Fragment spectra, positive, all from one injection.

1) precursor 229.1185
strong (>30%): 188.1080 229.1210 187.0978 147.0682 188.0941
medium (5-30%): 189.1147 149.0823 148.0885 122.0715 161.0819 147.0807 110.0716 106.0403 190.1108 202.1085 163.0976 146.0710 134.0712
Neutral losses: HCN to 202.1085. Ion formula probably C11H13N6+. The call may need more than this one scan. It comes off at 10.2 min.

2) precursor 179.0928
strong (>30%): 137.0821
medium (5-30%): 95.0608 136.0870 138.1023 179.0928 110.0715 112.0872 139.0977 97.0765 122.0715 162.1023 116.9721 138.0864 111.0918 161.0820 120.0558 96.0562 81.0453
Neutral losses: C2H2O to 137.0821, HNCO to 136.0870. Peaks explained: 137.0821 C6H9N4+, 136.0870 C7H10N3+, 95.0608 C5H7N2+. Likely formula C8H10N4O ([M+H]+, ion C8H11N4O+). It comes off at 10.3 min.

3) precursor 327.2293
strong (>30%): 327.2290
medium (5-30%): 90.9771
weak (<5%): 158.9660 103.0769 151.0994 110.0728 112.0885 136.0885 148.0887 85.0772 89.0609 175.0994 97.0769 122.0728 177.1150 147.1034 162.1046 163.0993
Ion formula probably C20H32NaO2+. Another ion of the same compound would help confirm this. It comes off at 10.3 min.

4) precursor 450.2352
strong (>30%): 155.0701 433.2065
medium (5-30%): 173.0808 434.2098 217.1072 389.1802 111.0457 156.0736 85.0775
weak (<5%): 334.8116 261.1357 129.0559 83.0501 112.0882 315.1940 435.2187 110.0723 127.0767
Peaks explained: 433.2065 C20H33O10+, 389.1802 C18H29O9+, 217.1072 C10H17O5+, 173.0808 C8H13O4+, 155.0701 C8H11O3+. Likely 1,4,7,14,17,20-hexaoxacyclohexacosane-8,13,21,26-tetrone, O=C1CCCCC(=O)OCCOCCOC(=O)CCCCC(=O)OCCOCCO1 (C20H32O10, [M+NH4]+). Likely class: Carboxylic acids and derivatives. It comes off at 10.1 min.
Possible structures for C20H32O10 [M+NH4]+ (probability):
1,4,7,14,17,20-hexaoxacyclohexacosane-8,13,21,26-tetrone, O=C1CCCCC(=O)OCCOCCOC(=O)CCCCC(=O)OCCOCCO1: 73%
not listed: 27%

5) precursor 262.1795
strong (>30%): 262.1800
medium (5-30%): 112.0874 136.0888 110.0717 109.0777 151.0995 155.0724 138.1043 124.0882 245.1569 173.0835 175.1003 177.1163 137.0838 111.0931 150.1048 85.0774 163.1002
Ion formula probably C16H24NO2+. It comes off at 10.2 min.

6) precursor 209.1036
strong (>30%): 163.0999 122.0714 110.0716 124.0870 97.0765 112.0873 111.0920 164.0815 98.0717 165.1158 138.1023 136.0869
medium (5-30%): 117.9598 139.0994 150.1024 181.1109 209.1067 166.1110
Neutral losses: CO2 to 165.1158, CH2O2 to 163.0999. Main product ions: 124.0870 C6H10N3+, 122.0714 C6H8N3+, 110.0716 C5H8N3+, 97.0765 C5H9N2+. Ion formula probably C9H13N4O2+. It comes off at 10.2 min.

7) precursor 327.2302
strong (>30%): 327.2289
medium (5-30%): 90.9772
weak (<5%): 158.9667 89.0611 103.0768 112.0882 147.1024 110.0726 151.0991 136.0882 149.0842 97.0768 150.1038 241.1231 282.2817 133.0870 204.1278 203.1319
Ion formula C20H32NaO2+; adduct and structure open. Another ion of the same compound would help confirm this. It comes off at 10.2 min.

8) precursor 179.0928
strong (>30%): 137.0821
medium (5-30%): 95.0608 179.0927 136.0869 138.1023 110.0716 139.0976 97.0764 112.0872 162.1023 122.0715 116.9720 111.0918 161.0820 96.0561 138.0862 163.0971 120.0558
Neutral losses: C2H2O to 137.0821, HNCO to 136.0869. Fragment formulas: 137.0821 C6H9N4+, 136.0869 C7H10N3+, 95.0608 C5H7N2+. Likely formula C8H10N4O ([M+H]+, ion C8H11N4O+). It comes off at 10.2 min.

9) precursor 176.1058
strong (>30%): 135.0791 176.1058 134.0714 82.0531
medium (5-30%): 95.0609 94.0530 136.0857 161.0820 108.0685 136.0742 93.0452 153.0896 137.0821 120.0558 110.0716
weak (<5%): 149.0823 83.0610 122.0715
Fragments with one fitting formula: 134.0714 C7H8N3+, 120.0558 C6H6N3+. No confident formula. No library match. It comes off at 10.2 min.

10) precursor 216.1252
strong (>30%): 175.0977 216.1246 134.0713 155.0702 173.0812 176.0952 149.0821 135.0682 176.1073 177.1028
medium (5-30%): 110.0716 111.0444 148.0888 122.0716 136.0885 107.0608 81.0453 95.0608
Ion formula probably C11H14N5+. The call may need more than this one scan. It comes off at 10.2 min.

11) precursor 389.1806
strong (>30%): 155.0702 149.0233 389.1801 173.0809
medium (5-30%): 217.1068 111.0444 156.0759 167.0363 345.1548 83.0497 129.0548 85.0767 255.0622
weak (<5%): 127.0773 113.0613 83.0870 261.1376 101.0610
Fragments: 217.1068 C10H17O5+, 173.0809 C8H13O4+, 155.0702 C8H11O3+, 149.0233 C8H5O3+. [M+H]+ of C18H28O9; best candidate, uncertain: 1,4,7,14,17-pentaoxacyclotricosane-8,13,18,23-tetrone, O=C1CCCCC(=O)OCCOC(=O)CCCCC(=O)OCCOCCO1. It comes off at 10.2 min.
Possible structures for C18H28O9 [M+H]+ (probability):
1,4,7,14,17-pentaoxacyclotricosane-8,13,18,23-tetrone, O=C1CCCCC(=O)OCCOC(=O)CCCCC(=O)OCCOCCO1: 65%
not listed: 35%

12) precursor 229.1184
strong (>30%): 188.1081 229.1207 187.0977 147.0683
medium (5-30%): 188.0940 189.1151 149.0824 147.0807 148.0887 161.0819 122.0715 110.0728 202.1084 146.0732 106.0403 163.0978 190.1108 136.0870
Neutral losses: HCN to 202.1084. Main product ions: 189.1151 C10H13N4+, 188.0940 C9H10N5+, 187.0977 C10H11N4+, 161.0819 C8H9N4+, 149.0824 C7H9N4+, 122.0715 C6H8N3+. Ion formula probably C11H13N6+. It comes off at 10.1 min.

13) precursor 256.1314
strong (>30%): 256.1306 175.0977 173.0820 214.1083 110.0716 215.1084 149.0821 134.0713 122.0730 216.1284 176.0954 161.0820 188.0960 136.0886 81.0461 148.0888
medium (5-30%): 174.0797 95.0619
Fragments with one fitting formula: 134.0713 C7H8N3+, 81.0461 C4H5N2+. No confident formula. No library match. It comes off at 10.2 min.

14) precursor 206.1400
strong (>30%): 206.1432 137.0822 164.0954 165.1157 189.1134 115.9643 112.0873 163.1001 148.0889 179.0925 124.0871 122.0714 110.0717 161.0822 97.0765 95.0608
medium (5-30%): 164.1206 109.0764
Neutral losses: NH3 to 189.1134, C2H7N to 161.0822. Fragments with one fitting formula: 124.0871 C6H10N3+, 122.0714 C6H8N3+, 97.0765 C5H9N2+. No confident formula. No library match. It comes off at 10.2 min.

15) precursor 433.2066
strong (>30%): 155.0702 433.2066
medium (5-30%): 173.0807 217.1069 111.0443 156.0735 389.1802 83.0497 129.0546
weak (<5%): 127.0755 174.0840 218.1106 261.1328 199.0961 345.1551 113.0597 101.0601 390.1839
Main product ions: 217.1069 C10H17O5+, 173.0807 C8H13O4+, 155.0702 C8H11O3+, 111.0443 C6H7O2+. [M+H]+ of C20H32O10; best candidate, uncertain: 1,4,7,14,17,20-hexaoxacyclohexacosane-8,13,21,26-tetrone, O=C1CCCCC(=O)OCCOCCOC(=O)CCCCC(=O)OCCOCCO1. Likely class: Carboxylic acids and derivatives. It comes off at 10.2 min.
Possible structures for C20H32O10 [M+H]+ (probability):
1,4,7,14,17,20-hexaoxacyclohexacosane-8,13,21,26-tetrone, O=C1CCCCC(=O)OCCOCCOC(=O)CCCCC(=O)OCCOCCO1: 67%
not listed: 33%

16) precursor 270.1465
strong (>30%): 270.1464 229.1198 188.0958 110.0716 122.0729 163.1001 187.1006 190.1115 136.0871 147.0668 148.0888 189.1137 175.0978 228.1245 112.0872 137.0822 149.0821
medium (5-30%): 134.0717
Fragments with one fitting formula: 136.0871 C7H10N3+. No confident formula. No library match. It comes off at 10.2 min.

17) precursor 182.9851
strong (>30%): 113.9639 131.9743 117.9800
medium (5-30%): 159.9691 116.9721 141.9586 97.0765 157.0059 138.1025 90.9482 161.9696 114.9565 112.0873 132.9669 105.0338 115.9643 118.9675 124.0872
Reads as inorganic or metal-containing ion. It comes off at 10.2 min.

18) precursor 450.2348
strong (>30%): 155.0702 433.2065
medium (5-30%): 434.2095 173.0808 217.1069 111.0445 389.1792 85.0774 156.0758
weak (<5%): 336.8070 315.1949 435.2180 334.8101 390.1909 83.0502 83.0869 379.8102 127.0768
Peaks explained: 433.2065 C20H33O10+, 173.0808 C8H13O4+, 155.0702 C8H11O3+. Likely 1,4,7,14,17,20-hexaoxacyclohexacosane-8,13,21,26-tetrone, O=C1CCCCC(=O)OCCOCCOC(=O)CCCCC(=O)OCCOCCO1 (C20H32O10, [M+NH4]+). It comes off at 10.2 min.
Possible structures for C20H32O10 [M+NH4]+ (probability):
1,4,7,14,17,20-hexaoxacyclohexacosane-8,13,21,26-tetrone, O=C1CCCCC(=O)OCCOCCOC(=O)CCCCC(=O)OCCOCCO1: 74%
not listed: 26%

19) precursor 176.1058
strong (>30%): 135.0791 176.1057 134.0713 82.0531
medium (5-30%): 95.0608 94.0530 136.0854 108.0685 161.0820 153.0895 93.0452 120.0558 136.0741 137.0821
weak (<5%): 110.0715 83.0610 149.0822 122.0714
Fragments with one fitting formula: 134.0713 C7H8N3+, 120.0558 C6H6N3+. No confident formula. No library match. It comes off at 10.1 min.

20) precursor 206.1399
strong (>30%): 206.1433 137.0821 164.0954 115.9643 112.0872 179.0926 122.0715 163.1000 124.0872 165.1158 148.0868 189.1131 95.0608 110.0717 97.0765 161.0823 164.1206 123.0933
Neutral losses: NH3 to 189.1131, C2H7N to 161.0823. Fragments with one fitting formula: 97.0765 C5H9N2+, 95.0608 C5H7N2+. No confident formula. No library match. It comes off at 10.1 min.

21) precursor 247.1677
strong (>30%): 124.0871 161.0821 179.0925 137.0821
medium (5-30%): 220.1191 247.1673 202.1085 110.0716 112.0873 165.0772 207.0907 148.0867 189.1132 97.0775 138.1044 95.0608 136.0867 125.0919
The ion at 124.0871 would be the monomer if this is a proton-bound dimer. Fragments with one fitting formula: 124.0871 C6H10N3+. No confident formula. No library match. It comes off at 10.2 min.

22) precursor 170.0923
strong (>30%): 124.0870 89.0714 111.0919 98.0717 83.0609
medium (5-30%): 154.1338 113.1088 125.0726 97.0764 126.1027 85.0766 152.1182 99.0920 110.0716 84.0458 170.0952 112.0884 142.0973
Neutral losses: CO2 to 126.1027, CH3NO to 125.0726, CH2O2 to 124.0870, C2H4O2 to 110.0716. Peaks explained: 124.0870 C6H10N3+, 111.0919 C6H11N2+, 98.0717 C4H8N3+, 89.0714 C3H9N2O+. Likely formula C7H11N3O2 ([M+H]+, ion C7H12N3O2+). It comes off at 10.3 min.

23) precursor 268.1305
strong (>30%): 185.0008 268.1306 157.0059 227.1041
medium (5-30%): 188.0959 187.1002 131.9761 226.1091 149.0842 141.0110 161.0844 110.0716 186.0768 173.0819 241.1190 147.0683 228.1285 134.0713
Likely calcium adduct ion: CaC9H23N3O2Na+. It comes off at 10.2 min.

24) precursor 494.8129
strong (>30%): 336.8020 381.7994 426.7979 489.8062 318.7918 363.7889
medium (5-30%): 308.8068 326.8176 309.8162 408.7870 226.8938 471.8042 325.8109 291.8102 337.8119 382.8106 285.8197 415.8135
Reads as inorganic or metal-containing ion. It comes off at 10.2 min.

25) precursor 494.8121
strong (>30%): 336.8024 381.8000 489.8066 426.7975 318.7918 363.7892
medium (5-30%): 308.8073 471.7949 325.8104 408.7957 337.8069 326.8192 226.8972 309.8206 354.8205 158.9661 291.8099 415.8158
Reads as inorganic or metal-containing ion. It comes off at 10.3 min.

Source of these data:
Species: Homo sapiens
Acquired on: Q Exactive
Study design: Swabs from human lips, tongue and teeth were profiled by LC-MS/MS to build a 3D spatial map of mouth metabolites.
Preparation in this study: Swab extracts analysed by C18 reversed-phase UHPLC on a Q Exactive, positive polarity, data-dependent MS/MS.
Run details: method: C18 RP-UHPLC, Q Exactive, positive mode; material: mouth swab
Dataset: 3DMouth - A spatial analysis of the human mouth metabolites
Keywords: Human, Swab, Mouth, Teeth
